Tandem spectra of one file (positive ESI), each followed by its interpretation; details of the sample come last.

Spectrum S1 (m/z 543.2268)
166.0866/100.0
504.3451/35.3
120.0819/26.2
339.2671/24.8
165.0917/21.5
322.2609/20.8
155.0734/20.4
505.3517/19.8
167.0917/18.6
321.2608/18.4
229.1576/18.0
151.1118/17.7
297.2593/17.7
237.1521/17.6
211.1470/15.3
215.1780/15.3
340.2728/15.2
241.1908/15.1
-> Small ions: 165.0917 C10H13O2+, 151.1118 C10H15O+. Eluted at 530 s.

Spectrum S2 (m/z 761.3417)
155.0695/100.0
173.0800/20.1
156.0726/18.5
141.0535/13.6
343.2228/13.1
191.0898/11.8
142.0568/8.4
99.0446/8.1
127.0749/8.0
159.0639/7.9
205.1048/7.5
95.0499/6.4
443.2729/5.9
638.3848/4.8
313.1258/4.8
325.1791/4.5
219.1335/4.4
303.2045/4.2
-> Small ions: 99.0446 C5H7O2+, 95.0499 C6H7O+. Eluted at 552 s.

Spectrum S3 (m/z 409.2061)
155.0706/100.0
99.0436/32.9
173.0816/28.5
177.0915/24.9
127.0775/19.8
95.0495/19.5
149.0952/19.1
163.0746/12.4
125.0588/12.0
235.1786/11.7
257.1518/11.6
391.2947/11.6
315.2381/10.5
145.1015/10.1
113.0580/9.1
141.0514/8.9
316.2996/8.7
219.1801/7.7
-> Small ions: 155.0706 C8H11O3+, 145.1015 C11H13+, 95.0495 C6H7O+. Eluted at 526 s.

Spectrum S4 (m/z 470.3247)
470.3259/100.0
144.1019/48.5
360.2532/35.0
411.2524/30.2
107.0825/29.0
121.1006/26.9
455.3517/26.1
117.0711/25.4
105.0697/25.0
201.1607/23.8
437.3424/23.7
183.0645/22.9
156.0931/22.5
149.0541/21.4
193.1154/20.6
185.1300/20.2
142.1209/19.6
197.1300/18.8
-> Ion formula probably C29H44NO4+. This scan alone may not settle the call. Eluted at 554 s.

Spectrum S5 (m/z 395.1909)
155.0703/100.0 (C8H11O3+)
99.0443/28.6 (C5H7O2+)
127.0737/15.6
156.0715/14.3
109.0288/11.4 (C6H5O2+)
123.0482/11.4
95.0485/11.0 (C6H7O+)
173.0785/10.3
101.0576/10.1
125.0597/9.6 (C7H9O2+)
118.0511/9.4
141.0553/9.4 (C7H9O3+)
200.1548/8.6
131.0834/8.3
111.0449/6.7
357.2804/6.5
135.1161/6.4 (C10H15+)
147.1183/6.3
-> Ion formula probably C17H31O10+. Eluted at 486 s.

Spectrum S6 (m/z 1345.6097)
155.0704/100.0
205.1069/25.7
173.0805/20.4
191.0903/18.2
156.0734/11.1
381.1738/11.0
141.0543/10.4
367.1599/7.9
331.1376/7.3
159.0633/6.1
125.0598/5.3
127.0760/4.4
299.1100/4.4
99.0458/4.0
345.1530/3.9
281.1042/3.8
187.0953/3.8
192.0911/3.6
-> Small ions: 155.0704 C8H11O3+, 125.0598 C7H9O2+. Eluted at 537 s.

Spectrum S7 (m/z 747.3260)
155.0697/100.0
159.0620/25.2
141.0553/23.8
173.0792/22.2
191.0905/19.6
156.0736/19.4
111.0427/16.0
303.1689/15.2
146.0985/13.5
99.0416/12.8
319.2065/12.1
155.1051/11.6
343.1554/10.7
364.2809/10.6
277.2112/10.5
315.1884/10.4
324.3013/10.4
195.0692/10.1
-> Small ions: 141.0553 C7H9O3+. Eluted at 553 s.

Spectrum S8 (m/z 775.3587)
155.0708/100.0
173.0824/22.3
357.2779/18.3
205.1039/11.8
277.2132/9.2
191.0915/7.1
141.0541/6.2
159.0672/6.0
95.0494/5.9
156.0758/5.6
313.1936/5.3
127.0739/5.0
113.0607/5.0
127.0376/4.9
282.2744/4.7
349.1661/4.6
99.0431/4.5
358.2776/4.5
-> Small ions: 155.0708 C8H11O3+, 95.0494 C6H7O+. Eluted at 514 s.

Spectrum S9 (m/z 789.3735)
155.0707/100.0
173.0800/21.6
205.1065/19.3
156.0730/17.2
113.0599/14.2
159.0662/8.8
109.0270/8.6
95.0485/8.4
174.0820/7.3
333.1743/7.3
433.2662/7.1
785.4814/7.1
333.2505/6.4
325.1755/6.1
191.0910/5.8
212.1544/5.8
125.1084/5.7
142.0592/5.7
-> Small ions: 155.0707 C8H11O3+, 113.0599 C6H9O2+. Eluted at 536 s.

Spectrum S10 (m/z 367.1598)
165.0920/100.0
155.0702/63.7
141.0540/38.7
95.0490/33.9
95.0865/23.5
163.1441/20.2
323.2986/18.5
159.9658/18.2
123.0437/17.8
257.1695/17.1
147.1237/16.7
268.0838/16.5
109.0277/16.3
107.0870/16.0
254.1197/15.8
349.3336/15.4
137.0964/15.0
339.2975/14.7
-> Ion formula probably C15H27O10+. Eluted at 539 s.

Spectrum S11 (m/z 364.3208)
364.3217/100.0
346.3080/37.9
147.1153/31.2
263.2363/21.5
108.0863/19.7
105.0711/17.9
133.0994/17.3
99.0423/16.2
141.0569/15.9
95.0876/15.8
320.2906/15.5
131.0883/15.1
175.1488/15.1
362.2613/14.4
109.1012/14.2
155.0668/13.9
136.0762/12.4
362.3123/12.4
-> Ion formula C23H42NO2+; adduct and structure open. Eluted at 527 s.

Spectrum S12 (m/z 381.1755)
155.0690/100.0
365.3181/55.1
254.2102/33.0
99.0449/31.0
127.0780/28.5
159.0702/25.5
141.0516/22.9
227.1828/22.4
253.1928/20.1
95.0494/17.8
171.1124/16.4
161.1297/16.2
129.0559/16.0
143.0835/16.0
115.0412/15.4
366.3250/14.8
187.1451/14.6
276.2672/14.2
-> Small ions: 95.0494 C6H7O+. Eluted at 506 s.

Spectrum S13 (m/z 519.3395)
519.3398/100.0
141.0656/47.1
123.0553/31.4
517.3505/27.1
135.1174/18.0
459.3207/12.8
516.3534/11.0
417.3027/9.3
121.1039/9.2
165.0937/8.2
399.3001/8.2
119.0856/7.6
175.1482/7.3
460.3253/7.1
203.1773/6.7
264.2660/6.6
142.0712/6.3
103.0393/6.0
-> Small ions: 141.0656 C6H9N2O2+, 135.1174 C10H15+, 123.0553 C6H7N2O+, 119.0856 C9H11+, 103.0393 C4H7O3+. Eluted at 496 s.

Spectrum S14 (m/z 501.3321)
501.3329/100.0 (C29H45N2O5+ precursor)
483.3214/67.1 (C29H43N2O4+ loss of H2O)
484.3236/21.9
499.3542/8.7
451.2925/7.8 (C28H39N2O3+ loss of CH6O2)
433.2827/7.4 (C28H37N2O2+ loss of CH8O3)
109.1013/6.6 (C8H13+)
406.3000/6.6
409.2856/6.6 (C26H37N2O2+ loss of C3H8O3)
265.1566/6.4 (C19H21O+)
440.3373/6.4
223.1733/6.2
260.1237/6.2
143.0859/6.0 (C11H11+)
171.0836/6.0
485.4125/6.0
185.1346/5.9
151.1094/5.8
-> Ion formula probably C29H45N2O5+. Eluted at 528 s.
Structure candidates for C29H44N2O5 [M+H]+, most likely first: Pseudotrienic acid B lactone, CCCCCCCC=CC=C(C)C1CC(=O)NCC(O)C(C)C(=O)NCCC=CC=CC=CC(=O)O1 0.14; none of these 0.86

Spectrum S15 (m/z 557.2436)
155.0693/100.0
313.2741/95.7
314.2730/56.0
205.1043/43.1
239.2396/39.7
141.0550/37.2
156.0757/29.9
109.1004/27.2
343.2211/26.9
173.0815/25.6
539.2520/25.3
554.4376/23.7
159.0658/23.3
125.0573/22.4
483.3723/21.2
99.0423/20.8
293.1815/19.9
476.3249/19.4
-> Small ions: 156.0757 C6H10N3O2+, 141.0550 C7H9O3+, 109.1004 C8H13+. Eluted at 550 s.

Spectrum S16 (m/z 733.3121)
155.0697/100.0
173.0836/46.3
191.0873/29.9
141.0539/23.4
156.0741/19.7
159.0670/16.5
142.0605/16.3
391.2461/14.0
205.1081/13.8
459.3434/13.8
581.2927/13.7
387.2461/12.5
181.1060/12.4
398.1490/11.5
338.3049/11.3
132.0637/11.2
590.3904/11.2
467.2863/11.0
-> Tentative formulas, best first: C27H45N10O14+ (92% of fragment height). Small ions: 142.0605 C5H8N3O2+. Eluted at 534 s.

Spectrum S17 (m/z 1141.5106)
155.0703/100.0 (C8H11O3+)
191.0909/26.8 (C8H15O5+)
173.0800/25.9 (C8H13O4+)
205.1064/25.6 (C9H17O5+)
141.0532/19.0
748.3866/14.8 (C36H60O16+•)
381.1744/10.4 (C16H29O10+)
156.0727/9.9
749.3941/8.6 (C36H61O16+)
357.2771/8.0 (C24H37O2+)
159.0657/6.5 (C7H11O4+)
99.0441/6.4 (C5H7O2+)
177.0732/6.3
206.1128/5.9
367.1584/5.6 (C15H27O10+)
95.0506/5.5
331.1386/5.4 (C15H23O8+)
111.0432/5.0 (C6H7O2+)
-> Likely formula C48H84O30 ([M+H]+, ion C48H85O30+). Class: Organooxygen compounds. Eluted at 498 s.
Structure candidates for C48H84O30 [M+H]+, most likely first: COCC1OC2OC3C(COC)OC(OC4C(COC)OC(OC5C(COC)OC(OC6C(COC)OC(OC7C(COC)OC(OC1C(O)C2OC)C(OC)C7O)C(OC)C6O)C(OC)C5O)C(OC)C4O)C(OC)C3O 0.31; COC1C2OC(CO)C(OC3OC(CO)C(OC4OC(CO)C(OC5OC(CO)C(OC6OC(CO)C(OC7OC(CO)C(O2)C(OC)C7OC)C(OC)C6OC)C(OC)C5OC)C(OC)C4OC)C(OC)C3OC)C1OC 0.10; none of these 0.59

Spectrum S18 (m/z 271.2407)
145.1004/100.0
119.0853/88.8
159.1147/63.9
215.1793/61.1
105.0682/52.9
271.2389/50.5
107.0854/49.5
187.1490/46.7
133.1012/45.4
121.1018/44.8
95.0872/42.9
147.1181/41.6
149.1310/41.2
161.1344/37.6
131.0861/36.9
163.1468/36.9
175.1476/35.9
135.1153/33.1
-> Small ions: 145.1004 C11H13+, 133.1012 C10H13+, 131.0861 C10H11+, 121.1018 C9H13+, 119.0853 C9H11+, 107.0854 C8H11+. Eluted at 555 s.

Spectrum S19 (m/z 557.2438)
155.0693/100.0 (C8H11O3+)
165.0938/43.3 (C10H12FN+•)
159.0644/40.1 (C7H11O4+)
141.0545/37.7 (C7H9O3+)
99.0448/27.7 (C5H7O2+)
156.0706/23.4
357.2761/19.0
111.0428/18.3 (C6H7O2+)
245.0480/18.3
127.0768/18.2
182.0812/17.5
485.3105/15.3
282.2769/15.1
397.3167/15.1
125.0626/14.9 (C7H8FN+•)
167.0867/13.4 (C10H12FO+)
483.3595/13.4
165.1179/13.2
-> Likely formula C33H33FN2O5 ([M+H]+, ion C33H34FN2O5+). This scan alone may not settle the call. Eluted at 510 s.
Structure candidates for C33H33FN2O5 [M+H]+, most likely first: O-Hydroxyatorvastatin lactone, CC(C)c1c(C(=O)Nc2ccccc2O)c(-c2ccccc2)c(-c2ccc(F)cc2)n1CCC1CC(O)CC(=O)O1 0.25; P-Hydroxyatorvastatin lactone, CC(C)c1c(C(=O)Nc2ccc(O)cc2)c(-c2ccccc2)c(-c2ccc(F)cc2)n1CCC1CC(O)CC(=O)O1 0.08; none of these 0.67

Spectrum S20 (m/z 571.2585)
155.0702/100.0 (C8H11O3+)
141.0528/38.9
173.0798/37.6 (C8H13O4+)
99.0437/19.1 (C5H7O2+)
313.2665/13.9
109.0276/13.3 (C6H5O2+)
191.0906/11.5 (C8H15O5+)
127.0785/10.7
174.0841/10.3
156.0726/10.0
125.0605/8.9
159.0638/8.7
569.3375/8.6
193.2052/8.5
95.0487/7.9 (C6H7O+)
205.1069/7.8 (C9H17O5+)
569.4291/7.7
554.3470/7.3
-> Ion formula probably C24H43O15+. Eluted at 542 s.
Structure candidates for C24H42O15 [M+H]+, most likely first: OCC1OC2COCC3C(CO)OC(COCC4C(CO)OC(COCC1C(O)C2O)C(O)C4O)C(O)C3O 0.22; none of these 0.78

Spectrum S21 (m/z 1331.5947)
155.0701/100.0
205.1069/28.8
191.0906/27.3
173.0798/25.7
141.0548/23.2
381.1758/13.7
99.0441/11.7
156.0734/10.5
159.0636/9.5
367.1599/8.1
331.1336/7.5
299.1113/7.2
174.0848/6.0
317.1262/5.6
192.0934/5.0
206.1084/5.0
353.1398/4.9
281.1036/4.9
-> Small ions: 141.0548 C7H9O3+, 99.0441 C5H7O2+. Eluted at 534 s.

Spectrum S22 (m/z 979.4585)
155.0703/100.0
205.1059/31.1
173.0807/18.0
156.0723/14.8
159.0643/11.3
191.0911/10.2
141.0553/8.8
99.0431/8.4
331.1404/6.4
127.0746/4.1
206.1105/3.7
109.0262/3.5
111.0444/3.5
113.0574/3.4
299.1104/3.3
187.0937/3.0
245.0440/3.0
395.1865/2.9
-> Small ions: 155.0703 C8H11O3+, 141.0553 C7H9O3+. Eluted at 532 s.

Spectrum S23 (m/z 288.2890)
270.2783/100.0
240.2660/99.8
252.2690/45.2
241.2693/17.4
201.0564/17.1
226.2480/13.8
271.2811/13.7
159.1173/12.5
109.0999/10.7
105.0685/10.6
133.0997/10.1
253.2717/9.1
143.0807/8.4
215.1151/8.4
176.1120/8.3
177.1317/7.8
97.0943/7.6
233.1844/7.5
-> Ion formula C17H38NO2+; adduct and structure open. Some main peaks are unassigned, so the spectrum may be mixed. Eluted at 487 s.

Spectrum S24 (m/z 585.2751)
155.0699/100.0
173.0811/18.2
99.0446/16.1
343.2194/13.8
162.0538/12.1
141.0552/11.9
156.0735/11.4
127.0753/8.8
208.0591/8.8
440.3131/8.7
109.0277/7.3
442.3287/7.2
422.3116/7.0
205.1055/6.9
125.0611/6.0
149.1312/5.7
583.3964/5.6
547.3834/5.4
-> Small ions: 141.0552 C7H9O3+, 127.0753 C7H11O2+, 99.0446 C5H7O2+. Eluted at 551 s.

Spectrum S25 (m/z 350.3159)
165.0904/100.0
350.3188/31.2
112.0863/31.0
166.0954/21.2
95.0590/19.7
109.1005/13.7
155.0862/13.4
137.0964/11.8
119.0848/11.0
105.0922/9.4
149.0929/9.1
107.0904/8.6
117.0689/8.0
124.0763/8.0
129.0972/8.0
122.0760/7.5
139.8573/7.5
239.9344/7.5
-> Small ions: 137.0964 C9H13O+, 124.0763 C7H10NO+, 119.0848 C9H11+, 117.0689 C9H9+, 112.0863 C5H10N3+, 109.1005 C8H13+. Eluted at 536 s.

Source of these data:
The study covers: Homo sapiens, Rattus norvegicus
Acquired on: maXis
Preparation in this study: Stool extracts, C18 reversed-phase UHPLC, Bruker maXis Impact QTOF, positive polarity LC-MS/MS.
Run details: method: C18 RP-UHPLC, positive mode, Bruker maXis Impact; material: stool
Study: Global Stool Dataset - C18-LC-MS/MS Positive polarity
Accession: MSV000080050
